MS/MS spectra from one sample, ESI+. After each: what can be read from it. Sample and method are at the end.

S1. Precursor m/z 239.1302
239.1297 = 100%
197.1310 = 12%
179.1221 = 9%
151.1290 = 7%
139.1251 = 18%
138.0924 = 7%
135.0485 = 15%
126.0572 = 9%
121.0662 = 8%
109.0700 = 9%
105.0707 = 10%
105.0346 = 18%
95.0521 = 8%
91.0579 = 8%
Best ion formula, uncertain: C13H19O4+. This scan alone may not settle the call. Elutes at 175 s.

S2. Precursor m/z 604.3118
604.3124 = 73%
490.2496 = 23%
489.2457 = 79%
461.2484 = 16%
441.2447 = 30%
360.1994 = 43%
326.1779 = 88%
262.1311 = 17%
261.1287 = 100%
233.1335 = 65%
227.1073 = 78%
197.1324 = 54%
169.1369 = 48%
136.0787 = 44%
Best ion formula, uncertain: C25H46N7O8S+. Another ion of the same compound would help confirm this. Elutes at 172 s.
Peak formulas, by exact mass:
- 136.0787 = C5H14NOS+
- 197.1324 = C15H17+
- 604.3124 = C25H46N7O8S+ precursor

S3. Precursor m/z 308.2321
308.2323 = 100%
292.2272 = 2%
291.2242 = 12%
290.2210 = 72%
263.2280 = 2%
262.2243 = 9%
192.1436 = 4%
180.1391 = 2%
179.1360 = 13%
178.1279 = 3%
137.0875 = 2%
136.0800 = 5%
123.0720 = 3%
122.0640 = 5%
Candidate ion formulas, none certain: C17H30N3O2+ (27% of fragment height). Mass differences fit H2O to 290.2210, CH2O2 to 262.2243. Elutes at 255 s.

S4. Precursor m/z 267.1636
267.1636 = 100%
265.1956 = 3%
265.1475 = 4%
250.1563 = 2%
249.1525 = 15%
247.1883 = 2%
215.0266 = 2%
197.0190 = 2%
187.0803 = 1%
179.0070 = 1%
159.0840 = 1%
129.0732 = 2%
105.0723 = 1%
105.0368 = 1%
Candidate ion formulas, none certain: C12H27O4S+ (54% of fragment height). Mass differences fit H2O to 249.1525. Elutes at 201 s.

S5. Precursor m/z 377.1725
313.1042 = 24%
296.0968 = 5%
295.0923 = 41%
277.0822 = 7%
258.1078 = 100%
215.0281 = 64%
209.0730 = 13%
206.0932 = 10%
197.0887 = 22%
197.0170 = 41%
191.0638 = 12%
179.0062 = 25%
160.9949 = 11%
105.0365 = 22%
Best ion formula, uncertain: C19H30KO5+. Another ion of the same compound would help confirm this. Much of the strong signal is not assigned to this ion. Elutes at 275 s.

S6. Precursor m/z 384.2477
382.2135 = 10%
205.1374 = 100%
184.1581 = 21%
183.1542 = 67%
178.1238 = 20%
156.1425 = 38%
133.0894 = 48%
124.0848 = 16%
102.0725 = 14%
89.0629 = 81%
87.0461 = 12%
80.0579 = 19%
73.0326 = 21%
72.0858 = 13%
By mass alone: 87.0461 C4H7O2+. Elutes at 220 s.

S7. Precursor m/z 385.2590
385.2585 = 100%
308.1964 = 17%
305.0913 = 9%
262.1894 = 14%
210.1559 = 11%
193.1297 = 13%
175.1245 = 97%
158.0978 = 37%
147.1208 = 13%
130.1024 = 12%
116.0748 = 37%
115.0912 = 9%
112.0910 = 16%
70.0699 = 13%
C17H33N6O4+; most likely C17H32N6O4 as [M+H]+. No structure assigned. This scan alone may not settle the call. Elutes at 250 s.
Peak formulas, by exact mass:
- 158.0978 = C11H12N+
- 175.1245 = C11H15N2+
- 193.1297 = C6H17N4O3+
- 210.1559 = C6H20N5O3+
- 308.1964 = C16H26N3O3+ (loss of CH7N3O)

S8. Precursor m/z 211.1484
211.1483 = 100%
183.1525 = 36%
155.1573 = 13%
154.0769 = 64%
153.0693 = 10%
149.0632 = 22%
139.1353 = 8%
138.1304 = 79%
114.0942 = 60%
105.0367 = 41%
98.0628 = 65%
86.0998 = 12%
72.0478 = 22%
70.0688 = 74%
Mass differences fit CO to 183.1525. Elutes at 177 s.

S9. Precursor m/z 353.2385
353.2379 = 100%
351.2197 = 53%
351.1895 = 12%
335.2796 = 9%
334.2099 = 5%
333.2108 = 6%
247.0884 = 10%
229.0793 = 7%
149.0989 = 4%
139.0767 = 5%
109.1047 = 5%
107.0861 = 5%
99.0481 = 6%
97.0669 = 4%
Unknown. Elutes at 280 s.

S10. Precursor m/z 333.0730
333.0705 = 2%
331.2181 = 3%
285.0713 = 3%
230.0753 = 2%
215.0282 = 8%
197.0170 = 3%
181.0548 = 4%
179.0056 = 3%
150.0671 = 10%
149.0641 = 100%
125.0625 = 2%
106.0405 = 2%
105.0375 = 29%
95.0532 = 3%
Candidate ion formulas, none certain: C16H17N2O2S2+ (78% of fragment height). The first would be C16H16N2O2S2 as [M+H]+. If C16H17N2O2S2+: assigned ions: 215.0282 C11H7N2OS+, 105.0375 C4H9OS+. Elutes at 233 s.

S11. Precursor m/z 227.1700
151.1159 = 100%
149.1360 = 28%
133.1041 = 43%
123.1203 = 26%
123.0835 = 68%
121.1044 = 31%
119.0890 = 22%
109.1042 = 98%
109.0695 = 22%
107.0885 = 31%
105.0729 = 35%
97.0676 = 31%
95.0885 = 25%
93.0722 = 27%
Not annotated. Elutes at 200 s.

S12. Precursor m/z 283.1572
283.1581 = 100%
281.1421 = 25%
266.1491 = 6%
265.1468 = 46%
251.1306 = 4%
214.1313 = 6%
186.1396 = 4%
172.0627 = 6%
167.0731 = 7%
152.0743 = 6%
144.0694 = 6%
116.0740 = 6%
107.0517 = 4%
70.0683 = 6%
Best ion formula, uncertain: C15H23O5+. This scan alone may not settle the call. Elutes at 170 s.

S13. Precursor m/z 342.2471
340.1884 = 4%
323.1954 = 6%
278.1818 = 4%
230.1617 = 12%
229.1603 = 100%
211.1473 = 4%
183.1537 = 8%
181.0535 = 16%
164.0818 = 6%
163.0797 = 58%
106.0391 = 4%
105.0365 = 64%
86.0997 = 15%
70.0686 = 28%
Candidate ion formulas, none certain: C19H36NO2S+ (47% of fragment height). Elutes at 192 s.

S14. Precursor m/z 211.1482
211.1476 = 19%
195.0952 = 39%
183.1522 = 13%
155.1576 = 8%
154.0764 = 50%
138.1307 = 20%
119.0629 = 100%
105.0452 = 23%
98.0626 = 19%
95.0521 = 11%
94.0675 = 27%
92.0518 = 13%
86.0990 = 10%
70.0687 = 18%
Mass differences fit CO to 183.1522. Elutes at 167 s.

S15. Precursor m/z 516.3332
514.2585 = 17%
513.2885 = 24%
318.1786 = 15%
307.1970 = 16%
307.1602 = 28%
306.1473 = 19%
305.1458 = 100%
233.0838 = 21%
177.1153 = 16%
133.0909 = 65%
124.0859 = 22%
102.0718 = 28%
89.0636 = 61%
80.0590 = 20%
No confident match or formula. Elutes at 238 s.

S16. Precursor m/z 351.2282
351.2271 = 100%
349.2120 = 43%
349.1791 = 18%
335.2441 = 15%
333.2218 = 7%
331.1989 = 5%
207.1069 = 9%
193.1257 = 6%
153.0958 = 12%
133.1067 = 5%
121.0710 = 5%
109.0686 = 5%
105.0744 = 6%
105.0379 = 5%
Best ion formula, uncertain: C19H31N2O4+. Another ion of the same compound would help confirm this. Elutes at 250 s.

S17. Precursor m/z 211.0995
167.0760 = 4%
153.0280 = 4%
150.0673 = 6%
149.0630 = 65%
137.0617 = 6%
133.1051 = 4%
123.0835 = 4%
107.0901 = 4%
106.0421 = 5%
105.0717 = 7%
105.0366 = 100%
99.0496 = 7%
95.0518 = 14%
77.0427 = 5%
Best ion formula, uncertain: C11H15O4+. This scan alone may not settle the call. Much of the strong signal is not assigned to this ion. Elutes at 211 s.

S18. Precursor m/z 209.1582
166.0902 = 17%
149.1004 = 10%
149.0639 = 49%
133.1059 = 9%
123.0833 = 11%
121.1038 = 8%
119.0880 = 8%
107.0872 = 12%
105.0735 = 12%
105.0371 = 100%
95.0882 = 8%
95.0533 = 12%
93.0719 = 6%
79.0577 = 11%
Not annotated. Elutes at 185 s.

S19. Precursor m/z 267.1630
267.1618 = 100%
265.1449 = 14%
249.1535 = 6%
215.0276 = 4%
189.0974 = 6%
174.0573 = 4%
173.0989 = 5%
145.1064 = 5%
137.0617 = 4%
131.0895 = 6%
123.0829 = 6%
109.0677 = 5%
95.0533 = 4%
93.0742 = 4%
Best ion formula, uncertain: C15H23O4+. This scan alone may not settle the call. Elutes at 185 s.

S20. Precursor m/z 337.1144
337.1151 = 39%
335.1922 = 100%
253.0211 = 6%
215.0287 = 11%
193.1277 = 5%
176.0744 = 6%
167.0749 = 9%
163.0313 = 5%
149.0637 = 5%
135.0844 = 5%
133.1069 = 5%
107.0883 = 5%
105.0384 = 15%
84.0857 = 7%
Best ion formula, uncertain: C17H18N2NaO4+. Another ion of the same compound would help confirm this. Much of the strong signal is not assigned to this ion. Elutes at 268 s.

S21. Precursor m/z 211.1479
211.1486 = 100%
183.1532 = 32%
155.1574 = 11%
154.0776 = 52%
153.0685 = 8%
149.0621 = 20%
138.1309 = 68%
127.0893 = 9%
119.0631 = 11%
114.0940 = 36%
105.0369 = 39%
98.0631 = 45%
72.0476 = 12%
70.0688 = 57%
Mass differences fit CO to 183.1532. Elutes at 175 s.

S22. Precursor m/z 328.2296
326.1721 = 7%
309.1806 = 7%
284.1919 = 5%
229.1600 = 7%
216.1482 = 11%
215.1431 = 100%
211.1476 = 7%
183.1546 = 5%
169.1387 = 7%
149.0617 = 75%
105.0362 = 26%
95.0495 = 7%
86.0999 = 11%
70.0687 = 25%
Best ion formula, uncertain: C14H34NO7+. This spectrum alone may not be enough to confirm it. Much of the strong signal is not assigned to this ion. Elutes at 166 s.

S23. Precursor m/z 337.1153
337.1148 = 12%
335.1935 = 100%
Best ion formula, uncertain: C16H23ClNaO4+. Another ion of the same compound would help confirm this. Much of the strong signal is not assigned to this ion. Elutes at 259 s.

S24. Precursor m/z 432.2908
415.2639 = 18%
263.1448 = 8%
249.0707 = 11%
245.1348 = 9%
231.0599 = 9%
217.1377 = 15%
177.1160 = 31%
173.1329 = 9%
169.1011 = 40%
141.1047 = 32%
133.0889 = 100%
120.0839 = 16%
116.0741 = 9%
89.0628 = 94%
Best ion formula, uncertain: C24H38N3O4+. This scan alone may not settle the call. Elutes at 180 s.
Peak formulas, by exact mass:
- 169.1011 = C13H13+
- 173.1329 = C13H17+
- 415.2639 = C24H35N2O4+ (loss of NH3)

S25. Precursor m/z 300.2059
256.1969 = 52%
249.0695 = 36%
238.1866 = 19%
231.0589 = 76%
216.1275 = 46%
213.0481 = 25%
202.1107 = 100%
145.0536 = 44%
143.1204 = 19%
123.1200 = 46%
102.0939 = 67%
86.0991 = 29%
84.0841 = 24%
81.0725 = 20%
No confident match or formula. Elutes at 181 s.

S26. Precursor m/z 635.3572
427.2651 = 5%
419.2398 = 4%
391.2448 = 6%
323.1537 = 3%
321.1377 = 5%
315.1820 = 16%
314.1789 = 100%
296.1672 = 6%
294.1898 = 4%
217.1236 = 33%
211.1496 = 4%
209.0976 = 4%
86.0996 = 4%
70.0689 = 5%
Candidate ion formulas, none certain: C33H51N2O10+ (89% of fragment height). Elutes at 189 s.

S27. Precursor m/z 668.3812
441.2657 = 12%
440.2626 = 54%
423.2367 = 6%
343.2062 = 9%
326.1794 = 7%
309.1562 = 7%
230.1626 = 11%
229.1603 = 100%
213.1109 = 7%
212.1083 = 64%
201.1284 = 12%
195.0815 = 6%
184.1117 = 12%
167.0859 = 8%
Candidate ion formulas, none certain: C38H54NO9+ (92% of fragment height). Elutes at 201 s.

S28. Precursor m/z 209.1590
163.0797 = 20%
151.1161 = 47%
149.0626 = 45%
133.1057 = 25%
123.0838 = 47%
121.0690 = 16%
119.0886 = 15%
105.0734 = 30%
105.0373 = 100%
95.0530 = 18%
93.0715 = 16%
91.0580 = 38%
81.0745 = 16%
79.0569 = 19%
Not annotated. Elutes at 204 s.

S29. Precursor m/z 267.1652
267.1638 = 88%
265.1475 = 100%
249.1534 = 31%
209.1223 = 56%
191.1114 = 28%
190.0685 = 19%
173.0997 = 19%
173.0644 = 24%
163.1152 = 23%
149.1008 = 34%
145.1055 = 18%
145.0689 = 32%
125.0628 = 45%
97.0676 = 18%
Mass differences fit H2O to 249.1534. Elutes at 213 s.

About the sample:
Source: Homo sapiens
Acquired on: maXis
Preparation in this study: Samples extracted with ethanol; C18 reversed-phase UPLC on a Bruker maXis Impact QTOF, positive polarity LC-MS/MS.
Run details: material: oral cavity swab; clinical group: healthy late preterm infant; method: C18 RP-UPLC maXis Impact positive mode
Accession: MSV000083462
